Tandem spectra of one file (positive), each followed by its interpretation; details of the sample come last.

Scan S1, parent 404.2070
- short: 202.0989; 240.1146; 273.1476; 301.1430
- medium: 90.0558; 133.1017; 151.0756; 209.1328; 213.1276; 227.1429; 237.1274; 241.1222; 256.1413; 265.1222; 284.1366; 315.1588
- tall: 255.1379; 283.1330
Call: C22H30NO6+; most likely C22H29NO6 as [M+H]+. No structure assigned. Retention 605 s.
Assigned peaks: 90.0558 = C3H8NO2+ | 133.1017 = C10H13+ | 151.0756 = C9H11O2+ | 202.0989 = C13H14O2+• | 209.1328 = C16H17+ | 213.1276 = C15H17O+ | 227.1429 = C16H19O+ | 237.1274 = C17H17O+ | 240.1146 = C16H16O2+• | 241.1222 = C16H17O2+ | 255.1379 = C17H19O2+ | 283.1330 = C18H19O3+ | 301.1430 = C18H21O4+ | 315.1588 = C19H23O4+ (C3H7NO2 lost)

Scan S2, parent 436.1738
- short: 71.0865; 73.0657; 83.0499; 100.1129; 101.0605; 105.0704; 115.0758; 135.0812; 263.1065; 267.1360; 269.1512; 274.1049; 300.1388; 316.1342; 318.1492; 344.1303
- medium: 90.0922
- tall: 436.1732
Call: C23H27NNaO6+; most likely C23H27NO6 as [M+Na]+. No structure assigned. Retention 606 s.
Assigned peaks: 71.0865 = C5H11+ | 73.0657 = C4H9O+ | 83.0499 = C5H7O+ | 90.0922 = C4H12NO+ | 100.1129 = C6H14N+ | 101.0605 = C5H9O2+ | 105.0704 = C8H9+ | 115.0758 = C6H11O2+ | 135.0812 = C9H11O+ | 267.1360 = C16H20NaO2+ | 269.1512 = C16H22NaO2+ | 274.1049 = C13H17NNaO4+ | 300.1388 = C21H18NO+ | 316.1342 = C21H18NO2+ | 344.1303 = C22H18NO3+ (CH9NaO3 lost) | 436.1732 = precursor

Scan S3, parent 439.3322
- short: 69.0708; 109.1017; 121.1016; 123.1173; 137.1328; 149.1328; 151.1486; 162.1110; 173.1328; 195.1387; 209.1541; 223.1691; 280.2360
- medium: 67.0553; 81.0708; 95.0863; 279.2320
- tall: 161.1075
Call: Ion formula probably C28H43N2O2+. Retention 606 s.
Assigned peaks: 67.0553 = C5H7+ | 81.0708 = C6H9+ | 95.0863 = C7H11+ | 109.1017 = C8H13+ | 123.1173 = C9H15+ | 137.1328 = C10H17+ | 161.1075 = C10H13N2+ | 173.1328 = C13H17+ | 209.1541 = C13H21O2+ | 279.2320 = C18H31O2+

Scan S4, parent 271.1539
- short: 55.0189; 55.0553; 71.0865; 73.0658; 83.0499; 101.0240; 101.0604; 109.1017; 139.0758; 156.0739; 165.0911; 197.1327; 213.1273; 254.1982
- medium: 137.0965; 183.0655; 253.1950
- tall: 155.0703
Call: Ion formula probably C14H23O5+. Retention 607 s.
Assigned peaks: 71.0865 = C5H11+ | 83.0499 = C5H7O+ | 101.0240 = C4H5O3+ | 101.0604 = C5H9O2+ | 109.1017 = C8H13+ | 137.0965 = C9H13O+ | 139.0758 = C8H11O2+ | 155.0703 = C8H11O3+ | 165.0911 = C10H13O2+ | 183.0655 = C9H11O4+ (C5H12O lost)

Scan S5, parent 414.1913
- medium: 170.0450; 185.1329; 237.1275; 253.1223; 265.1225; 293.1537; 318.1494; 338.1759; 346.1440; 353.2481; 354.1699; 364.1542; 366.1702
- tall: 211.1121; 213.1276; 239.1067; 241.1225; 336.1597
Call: C23H28NO6+; most likely C23H27NO6 as [M+H]+. No structure assigned. Retention 608 s.
Assigned peaks: 170.0450 = C7H8NO4+ | 185.1329 = C14H17+ | 211.1121 = C15H15O+ | 213.1276 = C15H17O+ | 237.1275 = C17H17O+ | 239.1067 = C16H15O2+ | 241.1225 = C16H17O2+ | 253.1223 = C17H17O2+ | 265.1225 = C18H17O2+ | 293.1537 = C20H21O2+ | 318.1494 = C21H20NO2+ (C2H8O4 lost) | 336.1597 = C21H22NO3+ (C2H6O3 lost) | 338.1759 = C21H24NO3+ (C2H4O3 lost) | 346.1440 = C22H20NO3+ (CH8O3 lost) | 354.1699 = C21H24NO4+ (C2H4O2 lost) | 364.1542 = C22H22NO4+ (CH6O2 lost) | 366.1702 = C22H24NO4+ (CH4O2 lost)

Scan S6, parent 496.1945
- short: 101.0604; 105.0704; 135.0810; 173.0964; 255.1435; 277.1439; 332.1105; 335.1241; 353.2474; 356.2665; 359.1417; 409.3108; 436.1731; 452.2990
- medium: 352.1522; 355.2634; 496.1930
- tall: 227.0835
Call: C25H31NNaO8+; most likely C25H31NO8 as [M+Na]+. No structure assigned. This scan alone may not settle the call. Retention 609 s.
Assigned peaks: 135.0810 = C9H11O+ | 173.0964 = C12H13O+ | 277.1439 = C16H21O4+ | 332.1105 = C15H19NNaO6+ | 352.1522 = C19H23NNaO4+ | 436.1731 = C23H27NNaO6+ (C2H4O2 lost) | 496.1930 = precursor

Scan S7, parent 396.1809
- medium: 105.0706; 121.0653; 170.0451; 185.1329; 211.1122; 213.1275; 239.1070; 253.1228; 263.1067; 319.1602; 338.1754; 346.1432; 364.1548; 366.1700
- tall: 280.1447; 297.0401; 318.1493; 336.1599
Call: Ion formula C23H26NO5+; adduct and structure open. Retention 610 s.
Assigned peaks: 105.0706 = C8H9+ | 121.0653 = C8H9O+ | 170.0451 = C7H8NO4+ | 185.1329 = C14H17+ | 211.1122 = C15H15O+ | 213.1275 = C15H17O+ | 239.1070 = C16H15O2+ | 253.1228 = C17H17O2+ | 263.1067 = C18H15O2+ | 318.1493 = C21H20NO2+ (C2H6O3 lost) | 336.1599 = C21H22NO3+ (C2H4O2 lost) | 338.1754 = C21H24NO3+ (C2H2O2 lost) | 346.1432 = C22H20NO3+ (CH6O2 lost) | 364.1548 = C22H22NO4+ (CH4O lost) | 366.1700 = C22H24NO4+ (CH2O lost)

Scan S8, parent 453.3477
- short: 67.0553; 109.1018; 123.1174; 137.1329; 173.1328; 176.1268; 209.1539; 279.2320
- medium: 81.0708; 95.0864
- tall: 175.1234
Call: Ion formula probably C29H45N2O2+. Retention 610 s.
Assigned peaks: 67.0553 = C5H7+ | 81.0708 = C6H9+ | 95.0864 = C7H11+ | 109.1018 = C8H13+ | 123.1174 = C9H15+ | 137.1329 = C10H17+ | 175.1234 = C11H15N2+ | 279.2320 = C18H31O2+

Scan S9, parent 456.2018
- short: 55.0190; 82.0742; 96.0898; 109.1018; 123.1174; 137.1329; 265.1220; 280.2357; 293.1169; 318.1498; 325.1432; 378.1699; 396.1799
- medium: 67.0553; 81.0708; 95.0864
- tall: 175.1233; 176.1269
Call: Ion formula C25H30NO7+; adduct and structure open. Another ion of the same compound would help confirm this. Retention 610 s.

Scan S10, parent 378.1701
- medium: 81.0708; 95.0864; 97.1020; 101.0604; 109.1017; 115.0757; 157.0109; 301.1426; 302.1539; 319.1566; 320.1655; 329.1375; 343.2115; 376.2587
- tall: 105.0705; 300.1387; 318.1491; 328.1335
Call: Ion formula probably C23H24NO4+. This scan alone may not settle the call. Retention 612 s.
Assigned peaks: 81.0708 = C6H9+ | 95.0864 = C7H11+ | 97.1020 = C7H13+ | 101.0604 = C5H9O2+ | 105.0705 = C8H9+ | 109.1017 = C8H13+ | 115.0757 = C6H11O2+ | 300.1387 = C21H18NO+ (C2H6O3 lost) | 302.1539 = C21H20NO+ (C2H4O3 lost) | 318.1491 = C21H20NO2+ (C2H4O2 lost) | 319.1566 = C21H21NO2+• | 320.1655 = C21H22NO2+ (C2H2O2 lost) | 328.1335 = C22H18NO2+ (CH6O2 lost)

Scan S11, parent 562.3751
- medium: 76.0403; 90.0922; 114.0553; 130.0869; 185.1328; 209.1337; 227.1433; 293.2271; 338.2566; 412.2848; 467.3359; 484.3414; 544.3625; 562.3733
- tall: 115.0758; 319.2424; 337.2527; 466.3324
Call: Ion formula probably C32H52NO7+. Retention 614 s.
Assigned peaks: 76.0403 = C2H6NO2+ | 90.0922 = C4H12NO+ | 114.0553 = C5H8NO2+ | 115.0758 = C6H11O2+ | 130.0869 = C6H12NO2+ | 185.1328 = C14H17+ | 209.1337 = C16H17+ | 227.1433 = C16H19O+ | 293.2271 = C22H29+ | 337.2527 = C24H33O+ | 412.2848 = C26H38NO3+ | 466.3324 = C30H44NO3+ (C2H8O4 lost) | 544.3625 = C32H50NO6+ (H2O lost) | 562.3733 = precursor

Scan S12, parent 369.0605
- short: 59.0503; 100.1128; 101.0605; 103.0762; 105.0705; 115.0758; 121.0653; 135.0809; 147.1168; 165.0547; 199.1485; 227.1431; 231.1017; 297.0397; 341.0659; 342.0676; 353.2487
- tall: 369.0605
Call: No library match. Formula: undetermined. Losses from the precursor: CO to 341.0659. Small ions: 147.1168 C11H15+, 105.0705 C8H9+, 103.0762 C5H11O2+, 101.0605 C5H9O2+, 100.1128 C6H14N+, 59.0503 C3H7O+. Retention 616 s.

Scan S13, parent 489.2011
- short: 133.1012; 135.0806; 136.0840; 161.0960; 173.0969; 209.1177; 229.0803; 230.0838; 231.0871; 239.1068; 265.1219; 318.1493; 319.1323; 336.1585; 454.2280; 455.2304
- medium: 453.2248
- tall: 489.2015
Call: C25H35ClNaO6+; most likely C25H35ClO6 as [M+Na]+. No structure assigned. Likely class: Benzene and substituted derivatives. Retention 619 s.
Chance of each structure for C25H35ClO6 [M+Na]+: CC(C)(c1ccc(OCC(O)CO)cc1)c1ccc(OCC(O)COCCCCCl)cc1 (in silico): 12% | CC(C)(c1ccc(OCC(O)CCl)cc1)c1ccc(OCC(O)COCCCCO)cc1: 11% | other: 77%
Assigned peaks: 135.0806 = C9H11O+ | 453.2248 = C25H34NaO6+ (HCl lost) | 489.2015 = precursor

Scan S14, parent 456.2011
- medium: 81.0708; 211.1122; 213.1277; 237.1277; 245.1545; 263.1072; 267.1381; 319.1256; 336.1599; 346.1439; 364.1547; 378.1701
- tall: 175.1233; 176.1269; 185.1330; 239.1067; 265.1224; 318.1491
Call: Ion formula probably C25H30NO7+. Another ion of the same compound would help confirm this. Retention 621 s.
Assigned peaks: 81.0708 = C6H9+ | 185.1330 = C14H17+ | 211.1122 = C15H15O+ | 213.1277 = C15H17O+ | 237.1277 = C17H17O+ | 239.1067 = C16H15O2+ | 245.1545 = C16H21O2+ | 263.1072 = C18H15O2+ | 265.1224 = C18H17O2+ | 267.1381 = C18H19O2+ | 318.1491 = C21H20NO2+ | 336.1599 = C21H22NO3+ | 346.1439 = C22H20NO3+ | 364.1547 = C22H22NO4+ (C3H8O3 lost) | 378.1701 = C23H24NO4+ (C2H6O3 lost)

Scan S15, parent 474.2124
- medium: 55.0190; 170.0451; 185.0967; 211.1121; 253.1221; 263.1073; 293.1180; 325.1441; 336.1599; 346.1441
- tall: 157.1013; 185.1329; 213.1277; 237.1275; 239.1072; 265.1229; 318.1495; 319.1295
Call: Likely calcium adduct ion: CaC16H39N4O7Cl+. Retention 621 s.

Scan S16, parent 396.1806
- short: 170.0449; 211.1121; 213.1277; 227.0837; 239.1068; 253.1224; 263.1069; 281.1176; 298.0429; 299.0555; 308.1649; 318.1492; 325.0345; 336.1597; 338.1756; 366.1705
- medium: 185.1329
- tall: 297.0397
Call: Ion formula probably C23H26NO5+. This scan alone may not settle the call. Some main peaks are unassigned, so the spectrum may be mixed. Retention 622 s.

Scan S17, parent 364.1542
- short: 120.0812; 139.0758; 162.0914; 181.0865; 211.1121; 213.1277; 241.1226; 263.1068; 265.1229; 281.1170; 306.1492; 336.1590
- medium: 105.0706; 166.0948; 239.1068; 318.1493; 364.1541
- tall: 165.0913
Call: Ion formula probably C22H22NO4+. Retention 622 s.
Assigned peaks: 105.0706 = C8H9+ | 120.0812 = C8H10N+ | 139.0758 = C8H11O2+ | 162.0914 = C10H12NO+ | 165.0913 = C10H13O2+ | 181.0865 = C10H13O3+ | 211.1121 = C15H15O+ | 213.1277 = C15H17O+ | 239.1068 = C16H15O2+ | 241.1226 = C16H17O2+ | 263.1068 = C18H15O2+ | 265.1229 = C18H17O2+ (C4H5NO2 lost) | 281.1170 = C18H17O3+ (C4H5NO lost) | 306.1492 = C20H20NO2+ (C2H2O2 lost) | 318.1493 = C21H20NO2+ (CH2O2 lost) | 336.1590 = C21H22NO3+ (CO lost) | 364.1541 = precursor

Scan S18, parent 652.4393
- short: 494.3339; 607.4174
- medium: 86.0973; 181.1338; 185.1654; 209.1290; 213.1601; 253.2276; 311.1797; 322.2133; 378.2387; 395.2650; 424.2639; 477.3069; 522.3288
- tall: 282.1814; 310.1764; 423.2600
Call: C32H58N7O7+; most likely C32H54N6O7 as [M+NH4]+. No structure assigned. Retention 623 s.
Assigned peaks: 86.0973 = C5H12N+ | 181.1338 = C10H17N2O+ | 185.1654 = C10H21N2O+ | 209.1290 = C11H17N2O2+ | 213.1601 = C11H21N2O2+ | 253.2276 = C15H29N2O+ | 282.1814 = C14H24N3O3+ | 310.1764 = C15H24N3O4+ | 322.2133 = C17H28N3O3+ | 522.3288 = C26H44N5O6+ | 607.4174 = C31H55N6O6+ (CH3NO lost)

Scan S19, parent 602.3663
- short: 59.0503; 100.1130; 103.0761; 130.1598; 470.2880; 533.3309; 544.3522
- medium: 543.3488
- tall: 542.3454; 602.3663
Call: C32H53NNaO8+; most likely C32H53NO8 as [M+Na]+. No structure assigned. Likely class: Steroids and steroid derivatives. Another ion of the same compound would help confirm this. Retention 624 s.
Assigned peaks: 59.0503 = C3H7O+ | 470.2880 = C26H41NNaO5+ | 542.3454 = C30H49NNaO6+ (C2H4O2 lost) | 602.3663 = precursor

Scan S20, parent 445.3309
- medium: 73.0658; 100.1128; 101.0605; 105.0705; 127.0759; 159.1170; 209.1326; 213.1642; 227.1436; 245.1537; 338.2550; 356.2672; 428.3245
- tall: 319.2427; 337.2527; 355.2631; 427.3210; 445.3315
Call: Ion formula probably C28H45O4+. Likely class: Steroids and steroid derivatives. Retention 624 s.
Chance of each structure for C28H48O6 [M+H-2H2O]+: CCC(O)COC(=O)CCC(C)C1CCC2C3C(O)CC4CC(O)CCC4(C)C3CC(O)C12C: 7% | CC(O)C(C)OC(=O)CCC(C)C1CCC2C3C(O)CC4CC(O)CCC4(C)C3CC(O)C12C: 7% | CCC(CO)OC(=O)CCC(C)C1CCC2C3C(O)CC4CC(O)CCC4(C)C3CC(O)C12C: 5% | other: 81%
Assigned peaks: 73.0658 = C4H9O+ | 101.0605 = C5H9O2+ | 105.0705 = C8H9+ | 127.0759 = C7H11O2+ | 159.1170 = C12H15+ | 209.1326 = C16H17+ | 213.1642 = C16H21+ | 227.1436 = C16H19O+ | 245.1537 = C16H21O2+ | 355.2631 = C24H35O2+ (C4H10O2 lost) | 427.3210 = C28H43O3+ (H2O lost) | 445.3315 = precursor

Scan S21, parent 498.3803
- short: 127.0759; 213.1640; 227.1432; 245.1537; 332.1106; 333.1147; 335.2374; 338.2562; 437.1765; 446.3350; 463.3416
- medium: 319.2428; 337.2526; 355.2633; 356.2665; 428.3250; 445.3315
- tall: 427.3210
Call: Likely CCC(O)COC(=O)CCC(C)C1CCC2C3C(O)CC4CC(O)CCC4(C)C3CC(O)C12C or a close isomer (C28H48O6, [M+NH4]+). Retention 624 s.

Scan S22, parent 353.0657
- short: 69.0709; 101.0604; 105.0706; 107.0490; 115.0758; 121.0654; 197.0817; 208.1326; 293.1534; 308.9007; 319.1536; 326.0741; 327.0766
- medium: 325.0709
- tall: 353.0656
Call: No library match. Formula candidates: C19H13O7+ (58% of fragment height). Losses from the precursor: CO to 325.0709. Small ions: 121.0654 C8H9O+, 105.0706 C8H9+. Retention 626 s.

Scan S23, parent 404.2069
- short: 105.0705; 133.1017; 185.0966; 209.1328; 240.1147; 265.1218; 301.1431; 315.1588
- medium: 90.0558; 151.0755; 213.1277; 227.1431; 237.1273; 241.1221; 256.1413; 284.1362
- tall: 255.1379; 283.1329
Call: C22H30NO6+; most likely C22H29NO6 as [M+H]+. No structure assigned. Retention 626 s.
Assigned peaks: 90.0558 = C3H8NO2+ | 105.0705 = C8H9+ | 133.1017 = C10H13+ | 151.0755 = C9H11O2+ | 185.0966 = C13H13O+ | 209.1328 = C16H17+ | 213.1277 = C15H17O+ | 227.1431 = C16H19O+ | 237.1273 = C17H17O+ | 241.1221 = C16H17O2+ | 255.1379 = C17H19O2+ | 283.1329 = C18H19O3+ | 301.1431 = C18H21O4+ | 315.1588 = C19H23O4+ (C3H7NO2 lost)

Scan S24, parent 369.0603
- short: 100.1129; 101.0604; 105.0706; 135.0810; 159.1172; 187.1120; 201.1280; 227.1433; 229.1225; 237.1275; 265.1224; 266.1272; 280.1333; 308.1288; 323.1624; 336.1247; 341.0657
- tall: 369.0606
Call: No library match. Formula: undetermined. Losses from the precursor: CO to 341.0657. Small ions: 159.1172 C12H15+, 105.0706 C8H9+, 101.0604 C5H9O2+, 100.1129 C6H14N+. Retention 626 s.

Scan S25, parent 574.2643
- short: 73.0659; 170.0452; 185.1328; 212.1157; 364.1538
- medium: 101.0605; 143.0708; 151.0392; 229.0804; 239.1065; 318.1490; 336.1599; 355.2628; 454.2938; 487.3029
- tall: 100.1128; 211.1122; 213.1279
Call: C30H40NO10+; most likely C30H39NO10 as [M+H]+. No structure assigned. Retention 627 s.
Assigned peaks: 73.0659 = C4H9O+ | 100.1128 = C6H14N+ | 101.0605 = C5H9O2+ | 143.0708 = C7H11O3+ | 151.0392 = C8H7O3+ | 170.0452 = C7H8NO4+ | 185.1328 = C14H17+ | 211.1122 = C15H15O+ | 213.1279 = C15H17O+ | 239.1065 = C16H15O2+ | 318.1490 = C21H20NO2+ | 336.1599 = C21H22NO3+ | 355.2628 = C24H35O2+ | 364.1538 = C22H22NO4+

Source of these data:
Organism or sample type: Fusarium fujikuroi
Acquired on: Q Exactive
This injection: material: culture extract; medium: low-nitrogen ICI medium (6 mM NH4NO3); treatment: unconditioned medium control
Project: Fusarium
MassIVE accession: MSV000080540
